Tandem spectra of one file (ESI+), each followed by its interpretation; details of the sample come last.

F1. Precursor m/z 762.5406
184.0730;1.00,621.4860;0.80,81.0698;0.22 [C6H9+],95.0854;0.15 [C7H11+],93.0697;0.15 [C7H9+],91.0541;0.13 [C7H7+],
121.1011;0.13 [C9H13+],67.0543;0.13 [C5H7+],135.1167;0.12 [C10H15+],311.2575;0.12 [C19H35O3+],79.0541;0.11 [C6H7+],97.1009;0.10 [C7H13+],
107.0853;0.10 [C8H11+],69.0699;0.10 [C5H9+],119.0852;0.10 [C9H11+],237.2199;0.09,109.1011;0.09 [C8H13+],105.0695;0.09 [C8H9+],
131.0854;0.09 [C10H11+],83.0853;0.09 [C6H11+],145.1011;0.08 [C11H13+],117.0697;0.06 [C9H9+],133.1007;0.06 [C10H13+],354.2774;0.06,
123.1163;0.06 [C9H15+],622.4875;0.06,137.1322;0.04 [C10H17+],143.0853;0.04 [C11H11+],149.1321;0.04 [C11H17+],157.1010;0.04 [C12H13+],
159.1165;0.04 [C12H15+],385.2721;0.04,219.2101;0.04,86.0962;0.04,55.0545;0.04,147.1166;0.04
Result: Ion formula probably C44H77NO7P+. This ion alone may not settle the call. Confidence 0.52. The spectrum may be mixed. RT = 882 s CE 27.5.

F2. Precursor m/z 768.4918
184.0731;1.00,162.9555;0.40 [C2H5KO4P+],86.0961;0.22 [C5H12N+],709.4186;0.05 [C37H67KO8P+ loss of C3H9N],183.9865;0.03,477.8629;0.03,
200.9245;0.03,502.6758;0.03,277.1843;0.03,714.9890;0.03,180.8614;0.03,667.9293;0.03,
341.3051;0.03,55.8957;0.02,57.9646;0.02,75.0792;0.02
Result: Ion formula probably C40H76KNO8P+. This ion alone may not settle the call. Confidence 0.79. RT = 883 s CE 27.5.

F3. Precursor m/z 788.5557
184.0730;1.00,86.0963;0.05 [C5H12N+],81.0698;0.01,185.0767;0.01
Result: A weak lead: PC O-38:7;O, C46H80NO8P, [M+H-H2O]+. Confidence 0.67. RT = 883 s CE 27.5.

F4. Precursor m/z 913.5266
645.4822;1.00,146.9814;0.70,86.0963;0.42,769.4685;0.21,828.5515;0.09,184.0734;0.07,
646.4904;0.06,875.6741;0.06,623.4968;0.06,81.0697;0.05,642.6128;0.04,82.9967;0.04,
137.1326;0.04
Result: Low-mass fragments fit 86.0963 C5H12N+, 81.0697 C6H9+. No formula scored well. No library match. RT = 885 s CE 27.5.

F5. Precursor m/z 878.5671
601.5173;1.00,146.9814;0.73 [C2H5NaO4P+],695.4986;0.71,86.0963;0.37 [C5H12N+],286.9898;0.34,95.0854;0.21 [C7H11+],
81.0698;0.18 [C6H9+],184.0731;0.14,109.1010;0.10 [C8H13+],265.2506;0.10 [C16H34NaO+],67.0543;0.09 [C5H7+],83.0855;0.09 [C6H11+],
121.1011;0.09 [C9H13+],135.1162;0.09 [C10H15+],69.0699;0.08 [C5H9+],673.5190;0.05 [C45H69O4+],97.1010;0.04 [C7H13+],819.4882;0.04,
695.3860;0.04,149.1323;0.04,263.2360;0.04,123.1166;0.04,313.2727;0.04,93.0699;0.04,
71.0731;0.03,137.1328;0.03,791.4562;0.03,602.5319;0.03,575.5002;0.03,91.0544;0.03,
119.0850;0.02,57.0702;0.02,290.7545;0.02,133.1013;0.02,164.9928;0.02,85.1010;0.02
Result: Likely the lipid PC 42:9 (C50H82NO8P, [M+Na]+). This ion alone may not settle the call. Confidence 0.87. RT = 886 s CE 27.5.

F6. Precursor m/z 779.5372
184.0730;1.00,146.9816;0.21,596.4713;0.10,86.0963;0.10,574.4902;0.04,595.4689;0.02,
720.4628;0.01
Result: Ion formula C42H78NNaO8P+; adduct and structure open. Likely class: Glycerophospholipids. What was isolated is the M+1 isotope of that ion. Confidence 0.92. RT = 886 s CE 27.5.

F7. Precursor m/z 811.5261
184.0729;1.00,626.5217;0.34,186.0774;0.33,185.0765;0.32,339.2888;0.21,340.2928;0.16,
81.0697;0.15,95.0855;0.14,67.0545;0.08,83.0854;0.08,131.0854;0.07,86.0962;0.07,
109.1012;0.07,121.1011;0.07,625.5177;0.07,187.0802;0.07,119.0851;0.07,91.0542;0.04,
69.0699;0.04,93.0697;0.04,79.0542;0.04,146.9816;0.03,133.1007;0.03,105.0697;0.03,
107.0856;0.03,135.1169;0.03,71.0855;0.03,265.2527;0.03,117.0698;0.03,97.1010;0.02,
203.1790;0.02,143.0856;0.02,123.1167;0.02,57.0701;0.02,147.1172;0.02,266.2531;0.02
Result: Likely the lipid PS 38:5 (C44H76NO10P, [M+H]+). What was isolated is the M+1 isotope of that ion. Confidence 0.84. RT = 887 s CE 27.5.

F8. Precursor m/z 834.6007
184.0730;1.00,575.5021;0.37 [C37H67O4+],649.5166;0.16,95.0854;0.14 [C7H11+],81.0698;0.13 [C6H9+],109.1011;0.10 [C8H13+],
185.0764;0.08,67.0542;0.07 [C5H7+],186.0774;0.07,83.0854;0.07 [C6H11+],121.1010;0.07 [C9H13+],57.0702;0.06 [C4H9+],
85.1012;0.06 [C6H13+],69.0699;0.05 [C5H9+],97.1009;0.05 [C7H13+],123.1165;0.05 [C9H15+],79.0541;0.05 [C6H7+],135.1168;0.05 [C10H15+],
93.0698;0.05 [C7H9+],105.0697;0.05 [C8H9+],131.0853;0.04 [C10H11+],71.0855;0.04,91.0540;0.04,119.0855;0.04,
86.0964;0.04,107.0855;0.04,207.9978;0.04,263.2364;0.04,133.1015;0.02,693.4803;0.02,
55.0545;0.02,111.1165;0.02,145.1014;0.02,117.0697;0.02,339.2874;0.02,120.9656;0.02
Result: Ion formula probably C48H85NO8P+. Likely class: Glycerophospholipids. Confidence 0.85. The spectrum may be mixed. RT = 888 s CE 27.5.

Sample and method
Acquired on: Thermo Q Exactive Orbitrap
Run details: method: positive mode; run type: pooled QC; material: Heart; sample source: Heart; genotype: CHCHD10 S55L Het; treatment: High Fat Diet
Project: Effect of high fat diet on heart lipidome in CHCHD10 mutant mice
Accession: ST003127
